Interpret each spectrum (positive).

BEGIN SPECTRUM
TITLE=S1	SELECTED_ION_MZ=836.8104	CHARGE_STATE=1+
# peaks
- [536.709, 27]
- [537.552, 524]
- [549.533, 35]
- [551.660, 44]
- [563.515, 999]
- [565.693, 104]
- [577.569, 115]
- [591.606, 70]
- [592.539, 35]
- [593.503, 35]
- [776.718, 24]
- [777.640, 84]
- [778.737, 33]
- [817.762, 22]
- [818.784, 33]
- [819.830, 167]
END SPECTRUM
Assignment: The ion is C53H106NO5+. A better scan would help confirm this. Some main peaks are unassigned, so the spectrum may be mixed. Retention 1739 s.

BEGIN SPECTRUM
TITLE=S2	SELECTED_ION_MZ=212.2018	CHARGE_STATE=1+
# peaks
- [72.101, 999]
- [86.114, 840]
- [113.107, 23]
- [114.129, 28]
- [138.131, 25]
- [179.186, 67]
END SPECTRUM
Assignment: Best ion formula, uncertain: C13H26NO+. Some main peaks are unassigned, so the spectrum may be mixed. Retention 1742 s.

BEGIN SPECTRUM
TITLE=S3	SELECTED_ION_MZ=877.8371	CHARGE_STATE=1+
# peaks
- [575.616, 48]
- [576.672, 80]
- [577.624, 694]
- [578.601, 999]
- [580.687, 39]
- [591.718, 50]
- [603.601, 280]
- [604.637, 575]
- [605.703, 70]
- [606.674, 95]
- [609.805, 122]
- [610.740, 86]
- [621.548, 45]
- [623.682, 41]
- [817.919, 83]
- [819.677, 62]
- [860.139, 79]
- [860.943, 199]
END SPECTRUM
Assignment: Best ion formula, uncertain: C55H109N2O5+. A better scan would help confirm this. Retention 1742 s.

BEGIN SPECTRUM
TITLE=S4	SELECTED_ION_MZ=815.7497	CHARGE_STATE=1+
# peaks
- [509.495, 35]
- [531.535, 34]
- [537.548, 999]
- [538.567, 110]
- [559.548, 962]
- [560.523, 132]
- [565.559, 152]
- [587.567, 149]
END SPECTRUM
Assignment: Best ion formula, uncertain: C51H100NaO5+. Another ion of the same compound would help confirm this. Retention 1742 s.

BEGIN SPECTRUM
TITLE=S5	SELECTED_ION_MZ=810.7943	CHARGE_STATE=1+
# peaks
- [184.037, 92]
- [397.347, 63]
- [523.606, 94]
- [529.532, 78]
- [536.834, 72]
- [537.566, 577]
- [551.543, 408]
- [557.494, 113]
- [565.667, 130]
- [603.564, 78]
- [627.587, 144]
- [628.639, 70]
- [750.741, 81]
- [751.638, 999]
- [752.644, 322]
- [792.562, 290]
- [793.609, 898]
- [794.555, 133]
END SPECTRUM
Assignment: Best ion formula, uncertain: C51H104NO5+. Some main peaks are unassigned, so the spectrum may be mixed. Retention 1743 s.

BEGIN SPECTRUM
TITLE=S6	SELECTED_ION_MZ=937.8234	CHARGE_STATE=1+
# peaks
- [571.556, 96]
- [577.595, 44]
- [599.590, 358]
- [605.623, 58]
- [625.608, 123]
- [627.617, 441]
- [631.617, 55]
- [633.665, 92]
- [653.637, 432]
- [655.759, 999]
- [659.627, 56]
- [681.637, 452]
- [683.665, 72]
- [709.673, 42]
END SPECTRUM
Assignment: Best ion formula, uncertain: C61H109O6+. A better scan would help confirm this. Retention 1745 s.

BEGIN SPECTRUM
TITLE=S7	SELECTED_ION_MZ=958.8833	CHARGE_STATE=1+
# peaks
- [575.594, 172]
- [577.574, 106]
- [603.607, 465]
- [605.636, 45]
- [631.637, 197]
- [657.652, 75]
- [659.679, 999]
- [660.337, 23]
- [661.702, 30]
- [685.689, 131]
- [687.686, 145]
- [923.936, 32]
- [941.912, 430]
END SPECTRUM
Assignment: Best ion formula, uncertain: C61H116NO6+. Retention 1746 s.

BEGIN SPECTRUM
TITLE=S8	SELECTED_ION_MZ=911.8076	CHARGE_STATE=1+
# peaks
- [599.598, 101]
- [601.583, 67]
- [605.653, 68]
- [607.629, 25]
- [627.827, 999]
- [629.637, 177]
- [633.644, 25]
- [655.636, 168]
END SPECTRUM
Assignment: The ion is C57H108NaO6+. A better scan would help confirm this. Some main peaks are unassigned, so the spectrum may be mixed. Retention 1747 s.

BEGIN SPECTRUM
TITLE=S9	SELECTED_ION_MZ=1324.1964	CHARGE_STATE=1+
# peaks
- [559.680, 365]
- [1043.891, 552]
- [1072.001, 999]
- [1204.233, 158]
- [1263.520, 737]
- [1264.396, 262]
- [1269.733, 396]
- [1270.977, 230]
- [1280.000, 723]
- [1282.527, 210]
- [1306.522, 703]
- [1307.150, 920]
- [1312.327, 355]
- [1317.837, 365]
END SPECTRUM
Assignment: The ion is C90H156NaO4+. Another ion of the same compound would help confirm this. Retention 1748 s.

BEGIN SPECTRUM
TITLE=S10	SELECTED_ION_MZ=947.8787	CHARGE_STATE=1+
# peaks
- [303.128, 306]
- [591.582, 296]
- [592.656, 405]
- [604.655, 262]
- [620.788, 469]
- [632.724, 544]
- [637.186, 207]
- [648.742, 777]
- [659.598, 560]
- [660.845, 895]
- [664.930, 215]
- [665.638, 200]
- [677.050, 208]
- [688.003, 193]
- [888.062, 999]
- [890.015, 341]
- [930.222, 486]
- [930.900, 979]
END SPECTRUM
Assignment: Best ion formula, uncertain: C59H115N2O6+. Another ion of the same compound would help confirm this. Retention 1748 s.

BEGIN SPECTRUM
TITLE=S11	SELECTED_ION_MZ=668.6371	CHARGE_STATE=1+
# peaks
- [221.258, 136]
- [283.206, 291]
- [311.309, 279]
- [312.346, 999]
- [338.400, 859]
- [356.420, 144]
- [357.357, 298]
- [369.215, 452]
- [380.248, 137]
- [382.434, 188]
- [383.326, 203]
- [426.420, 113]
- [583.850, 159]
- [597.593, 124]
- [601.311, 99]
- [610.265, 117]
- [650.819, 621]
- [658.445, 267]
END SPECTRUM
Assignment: Best ion formula, uncertain: C45H82NO2+. A better scan would help confirm this. Retention 1749 s.

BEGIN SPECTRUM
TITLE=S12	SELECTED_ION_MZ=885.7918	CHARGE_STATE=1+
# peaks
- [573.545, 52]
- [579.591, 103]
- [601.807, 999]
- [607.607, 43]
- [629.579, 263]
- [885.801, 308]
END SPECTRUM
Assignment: The ion is C55H106NaO6+. A better scan would help confirm this. Some main peaks are unassigned, so the spectrum may be mixed. Retention 1751 s.

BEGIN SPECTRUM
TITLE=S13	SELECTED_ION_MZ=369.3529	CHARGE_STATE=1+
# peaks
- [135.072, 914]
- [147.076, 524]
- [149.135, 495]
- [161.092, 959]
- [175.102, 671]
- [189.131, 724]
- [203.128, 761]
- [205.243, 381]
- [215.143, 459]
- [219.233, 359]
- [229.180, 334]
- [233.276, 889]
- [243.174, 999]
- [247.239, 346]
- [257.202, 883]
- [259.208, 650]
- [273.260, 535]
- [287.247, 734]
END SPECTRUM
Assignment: The ion is C27H45+. A better scan would help confirm this. Some main peaks are unassigned, so the spectrum may be mixed. Retention 1754 s.

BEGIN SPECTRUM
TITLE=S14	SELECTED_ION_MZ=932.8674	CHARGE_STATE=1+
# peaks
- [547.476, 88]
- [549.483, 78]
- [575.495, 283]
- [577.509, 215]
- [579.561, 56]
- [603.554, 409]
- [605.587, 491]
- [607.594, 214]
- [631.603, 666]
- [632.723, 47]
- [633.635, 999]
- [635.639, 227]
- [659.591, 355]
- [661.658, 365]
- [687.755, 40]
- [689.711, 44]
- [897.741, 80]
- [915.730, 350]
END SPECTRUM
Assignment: Best ion formula, uncertain: C59H114NO6+. Retention 1754 s.

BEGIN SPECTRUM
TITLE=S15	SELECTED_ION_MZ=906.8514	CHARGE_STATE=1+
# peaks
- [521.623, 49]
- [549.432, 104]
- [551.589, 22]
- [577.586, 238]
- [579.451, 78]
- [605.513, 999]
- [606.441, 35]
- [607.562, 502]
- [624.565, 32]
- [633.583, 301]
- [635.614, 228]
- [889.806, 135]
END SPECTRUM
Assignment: Best ion formula, uncertain: C57H112NO6+. Retention 1756 s.

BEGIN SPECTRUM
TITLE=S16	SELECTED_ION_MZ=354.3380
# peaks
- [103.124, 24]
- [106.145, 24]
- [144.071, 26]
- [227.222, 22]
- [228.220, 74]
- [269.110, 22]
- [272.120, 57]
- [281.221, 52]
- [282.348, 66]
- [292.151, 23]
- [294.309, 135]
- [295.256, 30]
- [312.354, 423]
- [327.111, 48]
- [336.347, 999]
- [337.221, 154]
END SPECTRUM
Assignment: Best ion formula, uncertain: C22H44NO2+. Some main peaks are unassigned, so the spectrum may be mixed. Retention 1757 s.

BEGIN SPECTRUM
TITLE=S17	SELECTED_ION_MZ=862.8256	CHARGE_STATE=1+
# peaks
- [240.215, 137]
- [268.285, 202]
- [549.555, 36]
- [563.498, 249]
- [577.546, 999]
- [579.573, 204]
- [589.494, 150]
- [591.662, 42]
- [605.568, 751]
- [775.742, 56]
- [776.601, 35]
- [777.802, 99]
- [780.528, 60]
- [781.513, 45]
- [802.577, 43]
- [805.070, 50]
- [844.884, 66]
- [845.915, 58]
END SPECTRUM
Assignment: Best ion formula, uncertain: C55H108NO5+. Retention 1759 s.

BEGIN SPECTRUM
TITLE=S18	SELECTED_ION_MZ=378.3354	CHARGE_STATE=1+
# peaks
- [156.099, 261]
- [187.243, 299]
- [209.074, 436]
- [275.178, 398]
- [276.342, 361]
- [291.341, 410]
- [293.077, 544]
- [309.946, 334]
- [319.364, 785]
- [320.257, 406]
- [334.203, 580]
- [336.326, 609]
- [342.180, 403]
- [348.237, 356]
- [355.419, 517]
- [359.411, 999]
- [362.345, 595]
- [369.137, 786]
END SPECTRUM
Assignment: Best ion formula, uncertain: C22H45NNaO2+. Another ion of the same compound would help confirm this. Some main peaks are unassigned, so the spectrum may be mixed. Retention 1760 s.

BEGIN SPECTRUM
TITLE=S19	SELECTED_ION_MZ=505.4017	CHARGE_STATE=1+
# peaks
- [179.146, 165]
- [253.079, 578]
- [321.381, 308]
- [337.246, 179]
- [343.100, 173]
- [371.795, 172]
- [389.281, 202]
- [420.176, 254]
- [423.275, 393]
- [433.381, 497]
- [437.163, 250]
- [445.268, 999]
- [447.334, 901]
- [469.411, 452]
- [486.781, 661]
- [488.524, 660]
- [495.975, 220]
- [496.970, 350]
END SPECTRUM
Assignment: Best ion formula, uncertain: C30H53N2O4+. A better scan would help confirm this. Some main peaks are unassigned, so the spectrum may be mixed. Retention 1761 s.

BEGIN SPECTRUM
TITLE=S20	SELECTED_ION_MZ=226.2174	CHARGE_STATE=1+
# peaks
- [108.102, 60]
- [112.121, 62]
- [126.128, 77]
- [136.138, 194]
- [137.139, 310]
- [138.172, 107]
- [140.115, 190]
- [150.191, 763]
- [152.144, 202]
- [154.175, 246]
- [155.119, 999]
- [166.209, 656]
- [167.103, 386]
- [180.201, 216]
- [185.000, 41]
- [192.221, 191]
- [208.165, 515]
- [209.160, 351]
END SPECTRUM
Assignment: Best ion formula, uncertain: C14H28NO+. A better scan would help confirm this. Some main peaks are unassigned, so the spectrum may be mixed. Retention 1763 s.

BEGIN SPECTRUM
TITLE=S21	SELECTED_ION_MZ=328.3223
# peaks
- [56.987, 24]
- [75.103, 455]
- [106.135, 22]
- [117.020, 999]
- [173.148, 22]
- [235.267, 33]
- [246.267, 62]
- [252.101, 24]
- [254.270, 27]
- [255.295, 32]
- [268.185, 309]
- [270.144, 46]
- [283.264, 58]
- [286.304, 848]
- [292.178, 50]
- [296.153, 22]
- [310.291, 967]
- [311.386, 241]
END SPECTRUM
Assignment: Best ion formula, uncertain: C20H42NO2+. Some main peaks are unassigned, so the spectrum may be mixed. Retention 1763 s.

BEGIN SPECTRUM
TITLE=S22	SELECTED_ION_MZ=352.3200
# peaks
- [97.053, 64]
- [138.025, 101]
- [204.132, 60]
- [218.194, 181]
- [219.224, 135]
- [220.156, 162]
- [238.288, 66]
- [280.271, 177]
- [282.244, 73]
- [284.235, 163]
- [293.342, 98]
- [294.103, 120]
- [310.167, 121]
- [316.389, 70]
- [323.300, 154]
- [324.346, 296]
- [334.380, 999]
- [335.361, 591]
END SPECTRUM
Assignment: Best ion formula, uncertain: C20H43NNaO2+. Another ion of the same compound would help confirm this. Some main peaks are unassigned, so the spectrum may be mixed. Retention 1764 s.

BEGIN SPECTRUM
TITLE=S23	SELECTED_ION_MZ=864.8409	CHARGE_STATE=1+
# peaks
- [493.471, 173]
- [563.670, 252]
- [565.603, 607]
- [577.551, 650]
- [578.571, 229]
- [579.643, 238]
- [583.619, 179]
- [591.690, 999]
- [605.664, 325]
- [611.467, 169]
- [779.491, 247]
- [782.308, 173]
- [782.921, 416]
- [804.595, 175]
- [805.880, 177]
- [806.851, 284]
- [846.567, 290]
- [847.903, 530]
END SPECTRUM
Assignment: Best ion formula, uncertain: C55H110NO5+. Retention 1766 s.

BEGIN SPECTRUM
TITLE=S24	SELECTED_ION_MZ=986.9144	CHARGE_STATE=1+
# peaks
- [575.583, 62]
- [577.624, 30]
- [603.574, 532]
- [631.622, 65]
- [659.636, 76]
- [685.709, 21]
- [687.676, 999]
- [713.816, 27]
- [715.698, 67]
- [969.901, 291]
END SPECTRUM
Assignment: Best ion formula, uncertain: C63H120NO6+. Retention 1768 s.

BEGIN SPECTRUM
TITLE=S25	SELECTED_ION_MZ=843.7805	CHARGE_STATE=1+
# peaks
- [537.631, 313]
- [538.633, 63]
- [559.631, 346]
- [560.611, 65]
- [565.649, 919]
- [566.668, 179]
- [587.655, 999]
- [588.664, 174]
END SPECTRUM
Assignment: Best ion formula, uncertain: C53H104NaO5+. Another ion of the same compound would help confirm this. Retention 1771 s.

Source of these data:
Source: Homo sapiens
Acquired on: LTQ Orbitrap Velos
Preparation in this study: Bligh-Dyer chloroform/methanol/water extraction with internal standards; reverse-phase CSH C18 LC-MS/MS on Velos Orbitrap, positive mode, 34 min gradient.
Study design: Lipidomics of human HEK293T cells to see how SARS-CoV-2 changes host lipids. Cells were either infected with SARS-CoV-2 or mock-infected, or transfected with individual viral proteins or an empty vector control.
Time: 48 h
Material: cells
Treatment: viral protein NSP13 plasmid
Strain: HEK293T
Dataset: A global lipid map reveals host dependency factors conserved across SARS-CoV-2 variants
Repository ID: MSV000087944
